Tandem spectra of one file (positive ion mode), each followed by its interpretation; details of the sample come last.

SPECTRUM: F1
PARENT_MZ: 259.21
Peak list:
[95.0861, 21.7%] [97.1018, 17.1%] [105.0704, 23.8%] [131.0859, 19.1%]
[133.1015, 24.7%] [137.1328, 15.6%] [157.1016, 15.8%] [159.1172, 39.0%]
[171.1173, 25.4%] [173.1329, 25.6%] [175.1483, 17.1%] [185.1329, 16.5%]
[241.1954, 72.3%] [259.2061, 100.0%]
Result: Low-mass fragments fit 97.1018 C7H13+. Observed at 40.1 min.

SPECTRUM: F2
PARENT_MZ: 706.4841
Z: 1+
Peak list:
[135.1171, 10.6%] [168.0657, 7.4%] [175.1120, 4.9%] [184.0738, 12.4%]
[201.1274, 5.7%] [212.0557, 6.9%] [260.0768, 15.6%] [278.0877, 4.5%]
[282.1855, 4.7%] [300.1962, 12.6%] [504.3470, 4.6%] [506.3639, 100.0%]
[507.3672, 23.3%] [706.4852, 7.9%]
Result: Not annotated. Observed at 40.1 min.

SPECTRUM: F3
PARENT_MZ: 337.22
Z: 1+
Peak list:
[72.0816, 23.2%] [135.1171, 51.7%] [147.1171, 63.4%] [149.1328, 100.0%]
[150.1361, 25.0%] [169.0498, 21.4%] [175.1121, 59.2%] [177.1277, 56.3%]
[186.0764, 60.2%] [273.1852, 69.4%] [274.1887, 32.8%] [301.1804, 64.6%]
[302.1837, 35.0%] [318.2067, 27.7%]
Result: Low-mass fragments fit 147.1171 C11H15+, 72.0816 C4H10N+. Observed at 40.1 min.

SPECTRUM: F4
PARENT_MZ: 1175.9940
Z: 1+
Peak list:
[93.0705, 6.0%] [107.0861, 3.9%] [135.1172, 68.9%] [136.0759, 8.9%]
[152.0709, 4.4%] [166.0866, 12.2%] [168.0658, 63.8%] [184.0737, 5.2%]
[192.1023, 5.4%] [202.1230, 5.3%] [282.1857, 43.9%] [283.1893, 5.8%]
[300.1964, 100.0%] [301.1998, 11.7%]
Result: Low-mass fragments fit 93.0705 C7H9+. Observed at 40.1 min.

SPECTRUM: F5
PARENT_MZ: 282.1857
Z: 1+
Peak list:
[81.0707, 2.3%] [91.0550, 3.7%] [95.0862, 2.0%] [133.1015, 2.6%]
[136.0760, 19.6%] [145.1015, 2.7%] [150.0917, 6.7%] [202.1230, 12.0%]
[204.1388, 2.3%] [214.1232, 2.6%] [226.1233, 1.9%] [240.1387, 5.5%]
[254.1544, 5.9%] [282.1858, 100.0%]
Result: Low-mass fragments fit 145.1015 C11H13+, 136.0760 C8H10NO+, 133.1015 C10H13+, 95.0862 C7H11+, 91.0550 C7H7+, 81.0707 C6H9+. Often a marker: 136.0760 (tyrosine immonium), 91.0550 (benzyl or tropylium); isomers are possible. Observed at 40.2 min.

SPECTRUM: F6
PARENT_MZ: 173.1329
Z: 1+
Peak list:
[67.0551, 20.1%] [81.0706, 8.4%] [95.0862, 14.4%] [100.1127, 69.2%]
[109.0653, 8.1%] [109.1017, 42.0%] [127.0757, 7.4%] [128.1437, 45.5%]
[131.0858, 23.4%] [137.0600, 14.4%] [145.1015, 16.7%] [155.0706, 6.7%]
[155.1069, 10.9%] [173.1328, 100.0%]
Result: Low-mass fragments fit 145.1015 C11H13+, 131.0858 C10H11+, 95.0862 C7H11+, 81.0706 C6H9+, 67.0551 C5H7+. Observed at 40.2 min.

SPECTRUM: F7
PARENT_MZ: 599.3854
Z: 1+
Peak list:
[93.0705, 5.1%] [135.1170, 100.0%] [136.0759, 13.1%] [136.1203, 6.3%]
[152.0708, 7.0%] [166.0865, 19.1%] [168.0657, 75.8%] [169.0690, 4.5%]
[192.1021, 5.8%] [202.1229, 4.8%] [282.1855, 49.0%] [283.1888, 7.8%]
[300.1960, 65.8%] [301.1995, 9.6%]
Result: The ion at 300.1960 would be the monomer if this is a proton-bound dimer. Low-mass fragments fit 93.0705 C7H9+. Observed at 40.2 min.

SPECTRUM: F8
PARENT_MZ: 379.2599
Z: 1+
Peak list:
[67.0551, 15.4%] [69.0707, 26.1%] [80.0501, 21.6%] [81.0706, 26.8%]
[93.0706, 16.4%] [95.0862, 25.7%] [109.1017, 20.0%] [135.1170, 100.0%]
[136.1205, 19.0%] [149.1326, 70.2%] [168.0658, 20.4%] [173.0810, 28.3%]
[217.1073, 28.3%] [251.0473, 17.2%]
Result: Low-mass fragments fit 109.1017 C8H13+, 95.0862 C7H11+, 93.0706 C7H9+, 81.0706 C6H9+, 80.0501 C5H6N+, 69.0707 C5H9+, 67.0551 C5H7+. Observed at 40.2 min.

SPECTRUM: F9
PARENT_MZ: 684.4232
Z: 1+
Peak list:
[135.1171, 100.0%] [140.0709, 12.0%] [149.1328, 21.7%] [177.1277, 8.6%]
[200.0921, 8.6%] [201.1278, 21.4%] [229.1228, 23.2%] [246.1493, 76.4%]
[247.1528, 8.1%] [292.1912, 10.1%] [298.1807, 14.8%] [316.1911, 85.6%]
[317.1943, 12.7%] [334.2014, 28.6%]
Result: Unassigned. Observed at 40.2 min.

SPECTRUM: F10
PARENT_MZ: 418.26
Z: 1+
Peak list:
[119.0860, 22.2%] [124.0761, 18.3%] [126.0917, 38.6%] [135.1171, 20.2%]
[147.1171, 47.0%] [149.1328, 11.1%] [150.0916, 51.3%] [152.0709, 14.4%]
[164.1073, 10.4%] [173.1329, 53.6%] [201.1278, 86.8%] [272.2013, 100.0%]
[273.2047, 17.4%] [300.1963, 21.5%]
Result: Low-mass fragments fit 173.1329 C13H17+, 147.1171 C11H15+, 126.0917 C7H12NO+, 124.0761 C7H10NO+, 119.0860 C9H11+. Observed at 40.3 min.

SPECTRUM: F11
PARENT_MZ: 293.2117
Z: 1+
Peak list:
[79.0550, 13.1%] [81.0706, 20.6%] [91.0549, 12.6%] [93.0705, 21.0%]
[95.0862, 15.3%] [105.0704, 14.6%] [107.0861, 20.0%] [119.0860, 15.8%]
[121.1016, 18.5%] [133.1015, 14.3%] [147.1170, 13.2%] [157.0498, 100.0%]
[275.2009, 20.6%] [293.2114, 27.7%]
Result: Low-mass fragments fit 147.1170 C11H15+, 133.1015 C10H13+, 121.1016 C9H13+, 119.0860 C9H11+, 107.0861 C8H11+, 105.0704 C8H9+, 95.0862 C7H11+, 93.0705 C7H9+, 91.0549 C7H7+, 81.0706 C6H9+, 79.0550 C6H7+. Observed at 40.3 min.

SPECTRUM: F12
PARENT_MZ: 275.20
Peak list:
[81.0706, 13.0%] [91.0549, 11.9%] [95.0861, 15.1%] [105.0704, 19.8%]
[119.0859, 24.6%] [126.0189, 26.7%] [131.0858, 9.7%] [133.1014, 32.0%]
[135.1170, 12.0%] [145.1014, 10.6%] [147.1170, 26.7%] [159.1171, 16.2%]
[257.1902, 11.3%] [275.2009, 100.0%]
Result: Low-mass fragments fit 159.1171 C12H15+, 147.1170 C11H15+, 145.1014 C11H13+, 133.1014 C10H13+, 131.0858 C10H11+, 119.0859 C9H11+, 105.0704 C8H9+, 95.0861 C7H11+, 91.0549 C7H7+, 81.0706 C6H9+. Often a marker: 91.0549 (benzyl or tropylium); isomers are possible. Observed at 40.3 min.

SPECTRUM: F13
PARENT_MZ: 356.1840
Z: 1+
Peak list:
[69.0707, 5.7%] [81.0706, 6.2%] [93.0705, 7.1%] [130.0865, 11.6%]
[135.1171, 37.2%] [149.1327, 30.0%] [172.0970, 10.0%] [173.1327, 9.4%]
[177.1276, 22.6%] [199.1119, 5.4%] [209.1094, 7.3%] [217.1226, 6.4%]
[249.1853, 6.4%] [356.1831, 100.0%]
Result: Low-mass fragments fit 173.1327 C13H17+, 93.0705 C7H9+, 81.0706 C6H9+, 69.0707 C5H9+. Observed at 40.3 min.

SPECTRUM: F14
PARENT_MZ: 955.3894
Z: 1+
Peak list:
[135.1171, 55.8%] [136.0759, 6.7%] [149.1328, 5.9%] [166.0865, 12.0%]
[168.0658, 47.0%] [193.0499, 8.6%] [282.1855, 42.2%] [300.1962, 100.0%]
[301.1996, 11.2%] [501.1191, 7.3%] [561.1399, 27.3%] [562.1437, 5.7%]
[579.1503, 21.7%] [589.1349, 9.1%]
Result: No annotation. Observed at 40.3 min.

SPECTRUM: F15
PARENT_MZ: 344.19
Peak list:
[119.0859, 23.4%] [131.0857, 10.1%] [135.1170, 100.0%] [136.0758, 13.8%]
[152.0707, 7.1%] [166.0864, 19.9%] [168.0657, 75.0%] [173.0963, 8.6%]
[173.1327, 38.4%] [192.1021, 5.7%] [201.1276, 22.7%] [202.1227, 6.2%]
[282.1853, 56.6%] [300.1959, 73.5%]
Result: Low-mass fragments fit 173.1327 C13H17+, 131.0857 C10H11+, 119.0859 C9H11+. Observed at 40.3 min.

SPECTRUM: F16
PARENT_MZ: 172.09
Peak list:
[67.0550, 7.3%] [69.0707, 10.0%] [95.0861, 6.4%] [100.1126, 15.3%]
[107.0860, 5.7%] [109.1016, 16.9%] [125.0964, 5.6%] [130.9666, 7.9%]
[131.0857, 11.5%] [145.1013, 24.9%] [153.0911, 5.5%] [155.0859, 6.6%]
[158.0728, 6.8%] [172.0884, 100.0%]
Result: Low-mass fragments fit 155.0859 C12H11+, 131.0857 C10H11+, 109.1016 C8H13+, 107.0860 C8H11+, 95.0861 C7H11+, 69.0707 C5H9+, 67.0550 C5H7+. Observed at 40.3 min.

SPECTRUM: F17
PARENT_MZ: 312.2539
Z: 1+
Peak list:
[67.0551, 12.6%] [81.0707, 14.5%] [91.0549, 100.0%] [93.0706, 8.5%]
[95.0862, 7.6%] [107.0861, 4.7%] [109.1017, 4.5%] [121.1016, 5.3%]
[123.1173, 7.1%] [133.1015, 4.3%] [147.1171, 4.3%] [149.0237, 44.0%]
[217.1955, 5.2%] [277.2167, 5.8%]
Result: Low-mass fragments fit 123.1173 C9H15+, 121.1016 C9H13+, 95.0862 C7H11+, 93.0706 C7H9+, 91.0549 C7H7+, 81.0707 C6H9+, 67.0551 C5H7+. Often a marker: 91.0549 (benzyl or tropylium); isomers are possible. Observed at 40.3 min.

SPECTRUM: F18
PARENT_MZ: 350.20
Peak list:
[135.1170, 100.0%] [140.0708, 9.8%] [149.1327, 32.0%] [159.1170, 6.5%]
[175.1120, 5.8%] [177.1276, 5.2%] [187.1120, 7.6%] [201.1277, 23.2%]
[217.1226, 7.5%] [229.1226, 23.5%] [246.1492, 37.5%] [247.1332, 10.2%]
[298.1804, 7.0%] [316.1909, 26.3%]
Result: Low-mass fragments fit 159.1170 C12H15+. Observed at 40.3 min.

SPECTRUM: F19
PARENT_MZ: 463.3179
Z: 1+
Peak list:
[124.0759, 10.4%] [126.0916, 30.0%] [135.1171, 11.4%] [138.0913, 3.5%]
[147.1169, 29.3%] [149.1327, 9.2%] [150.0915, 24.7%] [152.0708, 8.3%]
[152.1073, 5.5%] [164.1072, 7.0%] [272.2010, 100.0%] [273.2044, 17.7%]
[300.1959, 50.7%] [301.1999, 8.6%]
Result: Low-mass fragments fit 147.1169 C11H15+, 126.0916 C7H12NO+. Observed at 40.4 min.

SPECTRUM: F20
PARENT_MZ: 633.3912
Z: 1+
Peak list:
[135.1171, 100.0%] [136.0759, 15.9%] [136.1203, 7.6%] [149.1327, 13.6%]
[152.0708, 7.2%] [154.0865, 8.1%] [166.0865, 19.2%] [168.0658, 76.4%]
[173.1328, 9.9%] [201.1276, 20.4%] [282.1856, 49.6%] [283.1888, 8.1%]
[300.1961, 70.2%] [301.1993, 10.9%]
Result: Low-mass fragments fit 173.1328 C13H17+. Observed at 40.4 min.

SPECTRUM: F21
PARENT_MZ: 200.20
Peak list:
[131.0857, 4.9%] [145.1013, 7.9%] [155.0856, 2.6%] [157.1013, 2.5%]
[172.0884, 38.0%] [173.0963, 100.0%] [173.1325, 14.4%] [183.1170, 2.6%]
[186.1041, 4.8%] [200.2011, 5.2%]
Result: Unassigned. Observed at 40.4 min.

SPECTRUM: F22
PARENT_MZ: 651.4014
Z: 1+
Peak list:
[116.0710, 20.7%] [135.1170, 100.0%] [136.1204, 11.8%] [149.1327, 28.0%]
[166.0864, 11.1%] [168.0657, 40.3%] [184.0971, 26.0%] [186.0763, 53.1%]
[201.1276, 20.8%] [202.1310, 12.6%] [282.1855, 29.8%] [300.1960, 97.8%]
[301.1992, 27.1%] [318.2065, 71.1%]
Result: Low-mass fragments fit 116.0710 C5H10NO2+. Observed at 40.4 min.

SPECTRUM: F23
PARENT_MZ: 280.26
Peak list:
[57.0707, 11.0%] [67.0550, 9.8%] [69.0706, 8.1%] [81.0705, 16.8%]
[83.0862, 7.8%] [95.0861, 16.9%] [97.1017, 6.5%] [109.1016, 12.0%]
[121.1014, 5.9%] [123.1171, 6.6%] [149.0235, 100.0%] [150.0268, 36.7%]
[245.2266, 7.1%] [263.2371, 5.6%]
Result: Low-mass fragments fit 69.0706 C5H9+, 67.0550 C5H7+, 57.0707 C4H9+. Observed at 40.4 min.

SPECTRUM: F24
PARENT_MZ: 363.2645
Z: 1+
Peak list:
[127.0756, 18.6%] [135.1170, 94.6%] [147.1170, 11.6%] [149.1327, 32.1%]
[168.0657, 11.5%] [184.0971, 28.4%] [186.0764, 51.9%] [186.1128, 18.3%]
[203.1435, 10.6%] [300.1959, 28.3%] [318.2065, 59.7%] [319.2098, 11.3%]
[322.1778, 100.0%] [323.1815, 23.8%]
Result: Low-mass fragments fit 147.1170 C11H15+. Observed at 40.4 min.

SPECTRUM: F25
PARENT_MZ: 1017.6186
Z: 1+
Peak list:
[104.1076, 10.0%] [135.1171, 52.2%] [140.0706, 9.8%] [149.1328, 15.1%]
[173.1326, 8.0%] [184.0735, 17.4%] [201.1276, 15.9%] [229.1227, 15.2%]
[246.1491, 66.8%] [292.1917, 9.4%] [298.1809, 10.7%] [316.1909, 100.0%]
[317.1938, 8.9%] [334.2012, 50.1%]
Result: Low-mass fragments fit 173.1326 C13H17+, 104.1076 C5H14NO+. Observed at 40.4 min.

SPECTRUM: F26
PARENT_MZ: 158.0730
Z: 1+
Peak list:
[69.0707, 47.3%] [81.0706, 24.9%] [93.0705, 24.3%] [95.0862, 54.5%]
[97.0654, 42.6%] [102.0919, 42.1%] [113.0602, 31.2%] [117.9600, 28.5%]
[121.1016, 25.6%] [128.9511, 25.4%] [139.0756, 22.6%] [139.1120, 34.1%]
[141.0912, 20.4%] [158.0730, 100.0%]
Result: Low-mass fragments fit 95.0862 C7H11+, 93.0705 C7H9+, 81.0706 C6H9+, 69.0707 C5H9+. Observed at 40.4 min.

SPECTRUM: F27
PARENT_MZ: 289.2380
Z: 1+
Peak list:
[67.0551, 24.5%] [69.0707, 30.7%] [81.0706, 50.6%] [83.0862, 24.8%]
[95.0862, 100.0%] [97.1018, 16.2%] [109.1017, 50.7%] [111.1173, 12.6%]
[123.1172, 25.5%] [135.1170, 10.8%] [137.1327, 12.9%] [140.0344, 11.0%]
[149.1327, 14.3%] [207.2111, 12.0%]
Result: Low-mass fragments fit 111.1173 C8H15+, 97.1018 C7H13+, 83.0862 C6H11+, 81.0706 C6H9+, 69.0707 C5H9+, 67.0551 C5H7+. Observed at 40.5 min.

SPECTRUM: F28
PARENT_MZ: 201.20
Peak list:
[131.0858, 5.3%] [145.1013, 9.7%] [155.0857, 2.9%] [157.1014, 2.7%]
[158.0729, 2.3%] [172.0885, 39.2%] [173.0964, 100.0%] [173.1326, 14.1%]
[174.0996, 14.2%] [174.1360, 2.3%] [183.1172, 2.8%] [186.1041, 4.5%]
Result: No confident match or formula. Observed at 40.5 min.

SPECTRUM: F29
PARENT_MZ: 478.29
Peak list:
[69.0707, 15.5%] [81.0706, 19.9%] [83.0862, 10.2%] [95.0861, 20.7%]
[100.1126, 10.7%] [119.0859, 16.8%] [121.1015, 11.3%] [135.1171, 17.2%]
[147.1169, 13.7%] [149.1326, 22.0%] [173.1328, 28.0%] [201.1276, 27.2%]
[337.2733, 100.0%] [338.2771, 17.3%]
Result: Low-mass fragments fit 173.1328 C13H17+, 147.1169 C11H15+, 121.1015 C9H13+, 119.0859 C9H11+, 100.1126 C6H14N+, 95.0861 C7H11+, 83.0862 C6H11+, 81.0706 C6H9+, 69.0707 C5H9+. Observed at 40.5 min.

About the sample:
Source: Aspergillus aculeatus
MS platform: Q Exactive
Title: FAC-MS A terreus
